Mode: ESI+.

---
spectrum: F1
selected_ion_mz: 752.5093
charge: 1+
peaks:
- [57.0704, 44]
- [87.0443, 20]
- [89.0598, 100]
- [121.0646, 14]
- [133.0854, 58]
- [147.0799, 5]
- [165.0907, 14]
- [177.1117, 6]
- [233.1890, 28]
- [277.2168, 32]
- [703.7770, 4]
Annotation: [M+NH4]+ of C38H70O13, probably CC(C)(C)CC(C)(C)c1ccc(OCCOCCOCCOCCOCCOCCOCCOCCOCCOCCOCCOCCO)cc1. Class: Benzene and substituted derivatives. It comes off at 20.0 min.
Peak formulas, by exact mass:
277.2168: C18H29O2+ (piece *CCOCCOc1ccc(C(C)(C)CC(C)(C)C)cc1)
233.1890: C16H25O+ (piece *CCOc1ccc(C(C)(C)CC(C)(C)C)cc1)
177.1117: C8H17O4+ (piece *CCOCCOCCOCCO)
165.0907: C10H13O2+
147.0799: C10H11O+
133.0854: C6H13O3+ (piece *CCOCCOCCO)
121.0646: C8H9O+
89.0598: C4H9O2+ (piece *CCOCCO)
87.0443: C4H7O2+
57.0704: C4H9+ (piece *C(C)(C)C)
Chance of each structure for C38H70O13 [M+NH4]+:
CC(C)(C)CC(C)(C)c1ccc(OCCOCCOCCOCCOCCOCCOCCOCCOCCOCCOCCOCCO)cc1 0.75
CCCCCCCCc1ccc(OCCOCCOCCOCCOCCOCCOCCOCCOCCOCCOCCOCCO)cc1 0.04
something else 0.21

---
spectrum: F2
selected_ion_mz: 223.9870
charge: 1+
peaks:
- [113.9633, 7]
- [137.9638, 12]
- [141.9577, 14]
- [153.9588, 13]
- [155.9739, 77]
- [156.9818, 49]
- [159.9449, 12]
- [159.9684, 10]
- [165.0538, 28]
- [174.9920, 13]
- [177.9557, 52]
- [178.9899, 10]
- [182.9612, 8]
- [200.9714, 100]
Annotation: Likely inorganic or metal-containing ion. It comes off at 20.0 min.

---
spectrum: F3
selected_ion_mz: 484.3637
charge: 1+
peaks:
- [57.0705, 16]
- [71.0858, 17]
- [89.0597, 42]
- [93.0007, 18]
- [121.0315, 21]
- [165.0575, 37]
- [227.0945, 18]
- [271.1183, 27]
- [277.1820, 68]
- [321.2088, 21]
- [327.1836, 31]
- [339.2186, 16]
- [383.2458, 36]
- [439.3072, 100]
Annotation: Mass differences fit C2H7N to 439.3072. Fragments with one fitting formula: 89.0597 C4H9O2+, 71.0858 C5H11+. It comes off at 20.0 min.

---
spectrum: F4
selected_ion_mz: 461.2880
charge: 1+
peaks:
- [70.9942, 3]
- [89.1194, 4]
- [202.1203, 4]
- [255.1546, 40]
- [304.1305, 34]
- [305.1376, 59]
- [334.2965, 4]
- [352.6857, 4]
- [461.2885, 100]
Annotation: Tentative composition C22H46NaO6S+. It comes off at 20.0 min.
Peak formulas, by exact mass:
461.2885: precursor
305.1376: C12H26NaO5S+
70.9942: C3H3S+

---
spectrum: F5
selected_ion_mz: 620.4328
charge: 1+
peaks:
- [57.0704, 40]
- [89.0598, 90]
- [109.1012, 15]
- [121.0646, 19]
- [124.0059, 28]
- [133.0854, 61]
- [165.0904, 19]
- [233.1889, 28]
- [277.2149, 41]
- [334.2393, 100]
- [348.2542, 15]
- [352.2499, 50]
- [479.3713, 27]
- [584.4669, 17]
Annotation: Tentative composition C32H62NO10+. It comes off at 20.0 min.
Peak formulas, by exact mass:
479.3713: C29H51O5+
277.2149: C18H29O2+
233.1889: C16H25O+
165.0904: C10H13O2+
133.0854: C6H13O3+
121.0646: C8H9O+
109.1012: C8H13+
89.0598: C4H9O2+
57.0704: C4H9+

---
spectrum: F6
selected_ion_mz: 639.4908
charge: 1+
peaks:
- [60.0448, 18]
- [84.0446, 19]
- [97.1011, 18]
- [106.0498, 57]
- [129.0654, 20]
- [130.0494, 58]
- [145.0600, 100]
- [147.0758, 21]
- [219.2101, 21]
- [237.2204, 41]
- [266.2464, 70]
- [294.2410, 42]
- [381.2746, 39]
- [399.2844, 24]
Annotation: C36H67N2O7+; most likely C36H66N2O7 as [M+H]+. No structure assigned. Class: Carboxylic acids and derivatives. It comes off at 20.1 min.
Peak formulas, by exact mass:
399.2844: C21H39N2O5+
381.2746: C21H37N2O4+
294.2410: C18H32NO2+
266.2464: C17H32NO+
237.2204: C16H29O+
219.2101: C16H27+
147.0758: C5H11N2O3+
145.0600: C5H9N2O3+
130.0494: C5H8NO3+
129.0654: C5H9N2O2+
106.0498: C3H8NO3+
97.1011: C7H13+
84.0446: C4H6NO+
60.0448: C2H6NO+
Chance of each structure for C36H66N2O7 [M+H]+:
CC(C)CCCCCCCC=CCCC(=O)OC(CCCCCCCCCCC(C)C)CC(=O)NCC(=O)NC(CO)C(=O)O 0.30
CCCCCC=CCCCCCCCC(=O)OC(CCCCCCCC)CCCCCCC(=O)NCC(=O)NC(CO)C(=O)O 0.11
something else 0.59

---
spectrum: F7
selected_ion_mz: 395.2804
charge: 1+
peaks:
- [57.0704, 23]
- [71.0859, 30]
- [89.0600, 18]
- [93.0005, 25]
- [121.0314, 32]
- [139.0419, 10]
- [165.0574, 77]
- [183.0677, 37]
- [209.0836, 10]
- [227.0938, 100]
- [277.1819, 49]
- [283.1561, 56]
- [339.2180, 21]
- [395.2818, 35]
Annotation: Ranked ion formulas (unconfirmed): C20H43O5S+ 0.18. Fragments with one fitting formula: 89.0600 C4H9O2+, 71.0859 C5H11+, 57.0704 C4H9+. It comes off at 20.1 min.

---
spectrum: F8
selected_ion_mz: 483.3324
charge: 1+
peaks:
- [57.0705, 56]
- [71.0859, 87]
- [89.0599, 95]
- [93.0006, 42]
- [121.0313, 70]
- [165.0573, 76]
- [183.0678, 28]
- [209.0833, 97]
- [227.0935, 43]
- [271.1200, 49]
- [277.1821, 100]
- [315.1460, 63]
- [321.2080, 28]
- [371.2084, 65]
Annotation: Fragments with one fitting formula: 89.0599 C4H9O2+, 71.0859 C5H11+, 57.0705 C4H9+. It comes off at 20.1 min.

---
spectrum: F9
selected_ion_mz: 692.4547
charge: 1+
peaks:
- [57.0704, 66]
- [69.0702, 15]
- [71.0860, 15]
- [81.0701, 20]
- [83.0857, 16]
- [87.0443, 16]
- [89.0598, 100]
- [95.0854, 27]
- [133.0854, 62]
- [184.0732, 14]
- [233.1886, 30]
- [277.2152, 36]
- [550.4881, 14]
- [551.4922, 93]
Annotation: Ranked ion formulas (unconfirmed): C35H66NO12+ 0.59. If C35H66NO12+: fragments: 277.2152 C18H29O2+, 233.1886 C16H25O+, 133.0854 C6H13O3+, 95.0854 C7H11+, 89.0598 C4H9O2+, 87.0443 C4H7O2+, 83.0857 C6H11+, 81.0701 C6H9+, 71.0860 C5H11+, 69.0702 C5H9+, 57.0704 C4H9+. It comes off at 20.1 min.

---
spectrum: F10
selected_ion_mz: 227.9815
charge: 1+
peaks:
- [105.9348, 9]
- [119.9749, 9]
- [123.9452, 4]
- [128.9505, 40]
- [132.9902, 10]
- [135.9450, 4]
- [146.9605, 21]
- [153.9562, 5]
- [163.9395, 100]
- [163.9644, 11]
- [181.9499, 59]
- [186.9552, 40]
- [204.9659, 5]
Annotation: Likely inorganic or metal-containing ion. It comes off at 20.1 min.

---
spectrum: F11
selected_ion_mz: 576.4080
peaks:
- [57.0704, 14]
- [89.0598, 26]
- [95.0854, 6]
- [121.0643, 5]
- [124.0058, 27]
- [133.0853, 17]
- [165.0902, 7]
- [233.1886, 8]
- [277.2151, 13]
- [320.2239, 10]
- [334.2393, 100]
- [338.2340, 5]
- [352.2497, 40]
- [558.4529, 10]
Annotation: The ion is C30H58NO9+. This scan alone may not settle the call. Some main peaks are unassigned, so the spectrum may be mixed. It comes off at 20.1 min.

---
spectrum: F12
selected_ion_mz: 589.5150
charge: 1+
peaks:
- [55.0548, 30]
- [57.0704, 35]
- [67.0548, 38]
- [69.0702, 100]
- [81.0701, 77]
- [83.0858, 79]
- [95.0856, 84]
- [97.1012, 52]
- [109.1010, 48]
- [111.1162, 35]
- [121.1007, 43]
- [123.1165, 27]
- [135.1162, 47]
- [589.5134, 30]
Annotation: C38H69O4+; most likely C38H70O5 as [M+H-H2O]+. No structure assigned. Class: Glycerolipids. It comes off at 20.2 min.
Peak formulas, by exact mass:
589.5134: precursor
135.1162: C10H15+
121.1007: C9H13+
111.1162: C8H15+
109.1010: C8H13+
97.1012: C7H13+
95.0856: C7H11+
83.0858: C6H11+
81.0701: C6H9+
69.0702: C5H9+
67.0548: C5H7+
57.0704: C4H9+
55.0548: C4H7+

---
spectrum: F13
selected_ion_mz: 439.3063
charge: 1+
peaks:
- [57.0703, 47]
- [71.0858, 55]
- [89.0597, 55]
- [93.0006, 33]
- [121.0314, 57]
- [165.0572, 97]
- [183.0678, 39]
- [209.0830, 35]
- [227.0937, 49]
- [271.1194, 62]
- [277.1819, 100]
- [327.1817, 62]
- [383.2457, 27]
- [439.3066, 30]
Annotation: Ranked ion formulas (unconfirmed): C22H47O6S+ 0.13. Mass differences fit C4H8 to 383.2457. Fragments with one fitting formula: 89.0597 C4H9O2+, 71.0858 C5H11+, 57.0703 C4H9+. It comes off at 20.2 min.

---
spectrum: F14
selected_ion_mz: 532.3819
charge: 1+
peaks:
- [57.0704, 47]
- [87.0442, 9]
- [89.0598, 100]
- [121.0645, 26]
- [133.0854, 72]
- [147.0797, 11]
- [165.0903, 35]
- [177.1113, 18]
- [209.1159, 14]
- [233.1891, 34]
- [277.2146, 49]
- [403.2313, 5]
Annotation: [M+NH4]+ of C28H50O8, probably CC(C)(C)CC(C)(C)c1ccc(OCCOCCOCCOCCOCCOCCOCCO)cc1. Class: Benzene and substituted derivatives. It comes off at 20.2 min.
Peak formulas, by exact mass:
403.2313: C20H35O8+ (piece *c1ccc(OCCOCCOCCOCCOCCOCCOCCO)cc1)
277.2146: C18H29O2+ (piece *CCOCCOc1ccc(C(C)(C)CC(C)(C)C)cc1)
233.1891: C16H25O+ (piece *CCOc1ccc(C(C)(C)CC(C)(C)C)cc1)
165.0903: C10H13O2+
147.0797: C10H11O+
121.0645: C8H9O+
87.0442: C4H7O2+
57.0704: C4H9+ (piece *C(C)(C)C)
Chance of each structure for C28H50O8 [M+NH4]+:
CC(C)(C)CC(C)(C)c1ccc(OCCOCCOCCOCCOCCOCCOCCO)cc1 0.78
something else 0.22

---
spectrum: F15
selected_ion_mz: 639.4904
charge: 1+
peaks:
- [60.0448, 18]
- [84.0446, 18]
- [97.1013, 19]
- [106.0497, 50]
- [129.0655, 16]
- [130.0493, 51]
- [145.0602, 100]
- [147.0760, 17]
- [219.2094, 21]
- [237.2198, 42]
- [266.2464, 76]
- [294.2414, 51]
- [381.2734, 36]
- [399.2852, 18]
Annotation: C36H67N2O7+; most likely C36H66N2O7 as [M+H]+. No structure assigned. Class: Carboxylic acids and derivatives. It comes off at 20.2 min.
Peak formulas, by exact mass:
399.2852: C21H39N2O5+
381.2734: C21H37N2O4+
294.2414: C18H32NO2+
266.2464: C17H32NO+
147.0760: C5H11N2O3+
145.0602: C5H9N2O3+
130.0493: C5H8NO3+
129.0655: C5H9N2O2+
106.0497: C3H8NO3+
97.1013: C7H13+
84.0446: C4H6NO+
60.0448: C2H6NO+
Chance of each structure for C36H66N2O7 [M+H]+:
CC(C)CCCCCCCC=CCCC(=O)OC(CCCCCCCCCCC(C)C)CC(=O)NCC(=O)NC(CO)C(=O)O 0.30
CCCCCC=CCCCCCCCC(=O)OC(CCCCCCCC)CCCCCCC(=O)NCC(=O)NC(CO)C(=O)O 0.11
something else 0.59

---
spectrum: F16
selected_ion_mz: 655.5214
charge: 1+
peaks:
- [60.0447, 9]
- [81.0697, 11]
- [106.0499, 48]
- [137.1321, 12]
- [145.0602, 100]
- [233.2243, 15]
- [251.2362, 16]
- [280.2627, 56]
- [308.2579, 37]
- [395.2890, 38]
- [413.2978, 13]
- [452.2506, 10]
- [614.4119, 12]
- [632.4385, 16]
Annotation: Tentatively CC(C)CCCCCCCCCCCC(=O)OC(CCCCCCCCCCCC(C)C)CC(=O)NCC(=O)NC(CO)C(=O)O or a related isomer (C37H70N2O7, [M+H]+). Class: Carboxylic acids and derivatives. It comes off at 20.3 min.
Peak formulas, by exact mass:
395.2890: C22H39N2O4+
308.2579: C19H34NO2+
280.2627: C18H34NO+
251.2362: C17H31O+
145.0602: C5H9N2O3+
137.1321: C10H17+
106.0499: C3H8NO3+
81.0697: C6H9+
60.0447: C2H6NO+
Chance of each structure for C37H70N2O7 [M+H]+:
CC(C)CCCCCCCCCCCC(=O)OC(CCCCCCCCCCCC(C)C)CC(=O)NCC(=O)NC(CO)C(=O)O 0.34
NAGlySer 15:0/17:0, CCCCCCCCCCCCCCC(=O)OC(CCCCCCCC)CCCCCCCC(=O)NCC(=O)NC(CO)C(=O)O 0.12
something else 0.54

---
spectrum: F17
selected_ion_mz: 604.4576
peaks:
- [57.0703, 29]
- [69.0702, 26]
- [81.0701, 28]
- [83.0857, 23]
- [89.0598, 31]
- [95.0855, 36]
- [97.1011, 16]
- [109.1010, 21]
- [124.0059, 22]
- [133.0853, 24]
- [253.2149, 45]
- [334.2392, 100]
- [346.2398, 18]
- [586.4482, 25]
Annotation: Tentative composition C33H66NO6S+. Class: Fatty Acyls. It comes off at 20.3 min.
Peak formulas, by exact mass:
586.4482: C33H64NO5S+ (H2O lost)
346.2398: C18H36NO3S+
334.2392: C17H36NO3S+
253.2149: C16H29O2+
124.0059: C2H6NO3S+
109.1010: C8H13+
97.1011: C7H13+
95.0855: C7H11+
83.0857: C6H11+
81.0701: C6H9+
69.0702: C5H9+
57.0703: C4H9+

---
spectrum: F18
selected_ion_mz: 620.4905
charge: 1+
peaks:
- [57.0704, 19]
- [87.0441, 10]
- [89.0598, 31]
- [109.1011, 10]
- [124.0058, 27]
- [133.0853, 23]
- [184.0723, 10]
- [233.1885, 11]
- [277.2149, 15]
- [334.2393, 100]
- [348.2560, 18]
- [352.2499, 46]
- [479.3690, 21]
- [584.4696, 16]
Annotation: Tentatively Sulfobacin A, CC(C)CCCCCCCCCCCC(O)CC(=O)NC(CS(=O)(=O)O)C(O)CCCCCCCCCCCC(C)C or a related isomer (C34H69NO6S, [M+H]+). Class: Fatty Acyls. It comes off at 20.4 min.
Peak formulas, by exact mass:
584.4696: C34H66NO4S+ (2 H2O lost)
352.2499: C17H38NO4S+
348.2560: C18H38NO3S+
334.2393: C17H36NO3S+
277.2149: C18H29O2+
184.0723: C9H12O4+•
124.0058: C2H6NO3S+
109.1011: C8H13+
87.0441: C4H7O2+
57.0704: C4H9+
Chance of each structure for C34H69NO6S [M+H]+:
Sulfobacin A, CC(C)CCCCCCCCCCCC(O)CC(=O)NC(CS(=O)(=O)O)C(O)CCCCCCCCCCCC(C)C 0.51
CCCCCCCCCCCCCCCC(O)C(=O)NC(CS(=O)(=O)O)C(O)CCCCCCCCCCCCCC 0.09
something else 0.40

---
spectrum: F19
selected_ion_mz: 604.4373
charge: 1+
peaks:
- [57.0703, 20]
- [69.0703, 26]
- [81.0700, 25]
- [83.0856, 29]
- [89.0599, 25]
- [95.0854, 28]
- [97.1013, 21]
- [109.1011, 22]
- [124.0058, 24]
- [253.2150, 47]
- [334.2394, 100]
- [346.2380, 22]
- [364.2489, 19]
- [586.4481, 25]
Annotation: C32H62NO9+; most likely C32H58O9 as [M+NH4]+. No structure assigned. This scan alone may not settle the call. It comes off at 20.4 min.
Peak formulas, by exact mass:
253.2150: C16H29O2+
109.1011: C8H13+
97.1013: C7H13+
95.0854: C7H11+
83.0856: C6H11+
81.0700: C6H9+
69.0703: C5H9+
57.0703: C4H9+
Chance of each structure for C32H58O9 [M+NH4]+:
CCOCCOCCOCCOCCOCCOCCOCCOCCOc1ccc(C(C)(C)CC(C)(C)C)cc1 (in silico) 0.14
something else 0.86

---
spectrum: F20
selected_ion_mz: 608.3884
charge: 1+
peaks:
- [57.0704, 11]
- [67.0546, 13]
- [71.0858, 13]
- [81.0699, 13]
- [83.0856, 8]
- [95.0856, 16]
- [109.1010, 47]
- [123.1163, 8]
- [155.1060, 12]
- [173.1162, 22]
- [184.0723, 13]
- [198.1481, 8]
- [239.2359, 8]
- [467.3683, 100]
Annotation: The ion is C30H59NO9P+. Class: Glycerophospholipids. It comes off at 20.4 min.
Peak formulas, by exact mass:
239.2359: C16H31O+
198.1481: C11H20NO2+
184.0723: C5H15NO4P+
173.1162: C9H17O3+
155.1060: C9H15O2+
109.1010: C8H13+
95.0856: C7H11+
83.0856: C6H11+
81.0699: C6H9+
71.0858: C5H11+
67.0546: C5H7+
57.0704: C4H9+

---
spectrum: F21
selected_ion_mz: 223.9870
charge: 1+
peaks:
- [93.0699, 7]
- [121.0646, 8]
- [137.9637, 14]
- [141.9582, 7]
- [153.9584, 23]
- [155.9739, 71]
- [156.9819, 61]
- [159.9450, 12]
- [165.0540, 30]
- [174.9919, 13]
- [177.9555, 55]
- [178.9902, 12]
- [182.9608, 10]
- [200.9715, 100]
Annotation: Likely inorganic or metal-containing ion. It comes off at 20.4 min.

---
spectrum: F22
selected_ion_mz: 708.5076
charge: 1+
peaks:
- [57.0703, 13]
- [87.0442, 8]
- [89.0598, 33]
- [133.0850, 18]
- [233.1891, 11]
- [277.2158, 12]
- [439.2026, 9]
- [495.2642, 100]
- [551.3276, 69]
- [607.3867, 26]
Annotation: Fragments with one fitting formula: 89.0598 C4H9O2+, 87.0442 C4H7O2+, 57.0703 C4H9+. It comes off at 20.4 min.

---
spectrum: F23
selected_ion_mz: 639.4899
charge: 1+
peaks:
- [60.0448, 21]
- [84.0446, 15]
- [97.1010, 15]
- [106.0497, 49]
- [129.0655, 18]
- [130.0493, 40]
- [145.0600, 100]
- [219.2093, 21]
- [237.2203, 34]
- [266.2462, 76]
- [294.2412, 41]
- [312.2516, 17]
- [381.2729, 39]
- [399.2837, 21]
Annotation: C36H67N2O7+; most likely C36H66N2O7 as [M+H]+. No structure assigned. Class: Carboxylic acids and derivatives. It comes off at 20.4 min.
Peak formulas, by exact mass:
399.2837: C21H39N2O5+
381.2729: C21H37N2O4+
312.2516: C18H34NO3+
294.2412: C18H32NO2+
266.2462: C17H32NO+
237.2203: C16H29O+
145.0600: C5H9N2O3+
130.0493: C5H8NO3+
129.0655: C5H9N2O2+
106.0497: C3H8NO3+
97.1010: C7H13+
84.0446: C4H6NO+
60.0448: C2H6NO+
Chance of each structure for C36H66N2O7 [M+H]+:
CC(C)CCCCCCCC=CCCC(=O)OC(CCCCCCCCCCC(C)C)CC(=O)NCC(=O)NC(CO)C(=O)O 0.30
CCCCCC=CCCCCCCCC(=O)OC(CCCCCCCC)CCCCCCC(=O)NCC(=O)NC(CO)C(=O)O 0.11
something else 0.59

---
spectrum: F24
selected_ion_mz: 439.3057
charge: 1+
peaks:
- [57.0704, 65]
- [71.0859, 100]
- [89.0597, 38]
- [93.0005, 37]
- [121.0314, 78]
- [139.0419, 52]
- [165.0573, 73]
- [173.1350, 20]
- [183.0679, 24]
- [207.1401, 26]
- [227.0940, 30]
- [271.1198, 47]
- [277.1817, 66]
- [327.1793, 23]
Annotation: Ranked ion formulas (unconfirmed): C22H47O6S+ 0.09. Fragments with one fitting formula: 89.0597 C4H9O2+, 71.0859 C5H11+, 57.0704 C4H9+. It comes off at 20.4 min.

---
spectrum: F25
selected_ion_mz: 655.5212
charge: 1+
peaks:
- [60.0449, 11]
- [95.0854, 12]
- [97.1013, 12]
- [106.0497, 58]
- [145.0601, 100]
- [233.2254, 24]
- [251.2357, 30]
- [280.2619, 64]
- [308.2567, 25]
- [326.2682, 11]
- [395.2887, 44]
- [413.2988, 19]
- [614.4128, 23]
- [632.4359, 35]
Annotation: C37H71N2O7+; most likely C37H70N2O7 as [M+H]+. No structure assigned. It comes off at 20.4 min.
Peak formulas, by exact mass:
413.2988: C22H41N2O5+
395.2887: C22H39N2O4+
326.2682: C19H36NO3+
308.2567: C19H34NO2+
280.2619: C18H34NO+
251.2357: C17H31O+
233.2254: C17H29+
145.0601: C5H9N2O3+
106.0497: C3H8NO3+
97.1013: C7H13+
95.0854: C7H11+
60.0449: C2H6NO+
Chance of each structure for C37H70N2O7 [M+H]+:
CC(C)CCCCCCCCCCCC(=O)OC(CCCCCCCCCCCC(C)C)CC(=O)NCC(=O)NC(CO)C(=O)O 0.30
NAGlySer 15:0/17:0, CCCCCCCCCCCCCCC(=O)OC(CCCCCCCC)CCCCCCCC(=O)NCC(=O)NC(CO)C(=O)O 0.03
something else 0.67

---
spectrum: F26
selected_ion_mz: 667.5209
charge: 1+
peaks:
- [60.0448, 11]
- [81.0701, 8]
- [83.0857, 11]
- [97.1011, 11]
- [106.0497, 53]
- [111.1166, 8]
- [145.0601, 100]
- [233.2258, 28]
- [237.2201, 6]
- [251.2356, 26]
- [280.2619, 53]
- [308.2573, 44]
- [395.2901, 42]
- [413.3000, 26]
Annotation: C38H71N2O7+; most likely C38H70N2O7 as [M+H]+. No structure assigned. Class: Carboxylic acids and derivatives. It comes off at 20.5 min.
Peak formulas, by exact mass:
413.3000: C22H41N2O5+
395.2901: C22H39N2O4+
308.2573: C19H34NO2+
280.2619: C18H34NO+
251.2356: C17H31O+
237.2201: C16H29O+
233.2258: C17H29+
145.0601: C5H9N2O3+
111.1166: C8H15+
106.0497: C3H8NO3+
97.1011: C7H13+
83.0857: C6H11+
81.0701: C6H9+
60.0448: C2H6NO+
Chance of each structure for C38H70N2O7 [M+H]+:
CCCCCCC=CCCCCCCCC(=O)OC(CCCCCCCC)CCCCCCCC(=O)NCC(=O)NC(CO)C(=O)O 0.11
CC(C)CCCCCCCCC=CCCC(=O)OC(CCCCCCCCCCCC(C)C)CC(=O)NCC(=O)NC(CO)C(=O)O (in silico) 0.03
something else 0.86

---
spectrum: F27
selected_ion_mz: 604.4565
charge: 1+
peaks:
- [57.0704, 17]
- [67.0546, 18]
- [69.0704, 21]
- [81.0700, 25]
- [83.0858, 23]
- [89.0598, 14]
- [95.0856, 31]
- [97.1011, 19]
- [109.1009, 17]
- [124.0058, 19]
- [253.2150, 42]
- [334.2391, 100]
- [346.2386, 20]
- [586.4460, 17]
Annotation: Tentative composition C33H66NO6S+. Class: Fatty Acyls. It comes off at 20.5 min.
Peak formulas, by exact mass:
334.2391: C17H36NO3S+
253.2150: C16H29O2+
124.0058: C2H6NO3S+
109.1009: C8H13+
97.1011: C7H13+
95.0856: C7H11+
83.0858: C6H11+
81.0700: C6H9+
69.0704: C5H9+
67.0546: C5H7+
57.0704: C4H9+

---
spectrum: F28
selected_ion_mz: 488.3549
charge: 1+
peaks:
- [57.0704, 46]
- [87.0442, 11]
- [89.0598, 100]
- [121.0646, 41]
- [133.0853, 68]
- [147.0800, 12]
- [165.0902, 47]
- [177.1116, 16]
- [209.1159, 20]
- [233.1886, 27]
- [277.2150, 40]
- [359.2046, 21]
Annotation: [M+NH4]+ of C26H46O7, probably CC(C)(C)CC(C)(C)c1ccc(OCCOCCOCCOCCOCCOCCO)cc1. Class: Benzene and substituted derivatives. It comes off at 20.5 min.
Peak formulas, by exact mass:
359.2046: C18H31O7+ (piece *c1ccc(OCCOCCOCCOCCOCCOCCO)cc1)
209.1159: C12H17O3+
165.0902: C10H13O2+
147.0800: C10H11O+
121.0646: C8H9O+
87.0442: C4H7O2+
57.0704: C4H9+ (piece *C(C)(C)C)
Chance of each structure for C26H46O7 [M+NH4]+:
CC(C)(C)CC(C)(C)c1ccc(OCCOCCOCCOCCOCCOCCO)cc1 0.77
something else 0.23

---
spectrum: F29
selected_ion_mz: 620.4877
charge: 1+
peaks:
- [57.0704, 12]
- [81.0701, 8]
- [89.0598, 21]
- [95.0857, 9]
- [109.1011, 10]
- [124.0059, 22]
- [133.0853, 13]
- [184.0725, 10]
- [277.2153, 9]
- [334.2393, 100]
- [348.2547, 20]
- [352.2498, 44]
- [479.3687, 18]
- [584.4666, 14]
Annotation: Tentatively Sulfobacin A, CC(C)CCCCCCCCCCCC(O)CC(=O)NC(CS(=O)(=O)O)C(O)CCCCCCCCCCCC(C)C or a related isomer (C34H69NO6S, [M+H]+). Class: Fatty Acyls. It comes off at 20.5 min.
Peak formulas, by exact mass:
352.2498: C17H38NO4S+
348.2547: C18H38NO3S+
334.2393: C17H36NO3S+
277.2153: C18H29O2+
124.0059: C2H6NO3S+
109.1011: C8H13+
95.0857: C7H11+
81.0701: C6H9+
57.0704: C4H9+
Chance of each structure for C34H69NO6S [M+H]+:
Sulfobacin A, CC(C)CCCCCCCCCCCC(O)CC(=O)NC(CS(=O)(=O)O)C(O)CCCCCCCCCCCC(C)C 0.53
CCCCCCCCCCCCCCCC(O)C(=O)NC(CS(=O)(=O)O)C(O)CCCCCCCCCCCCCC 0.09
something else 0.38

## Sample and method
Species: Rhodococcus fascians
Acquired on: Q Exactive Plus
Preparation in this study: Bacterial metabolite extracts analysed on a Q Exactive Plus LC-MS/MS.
Setting: Wadden Sea isolate
Material: bacterial metabolite extract
Title: microbeMASST submission MPI Bremen
Keywords: Bacteria, Metabolite extract
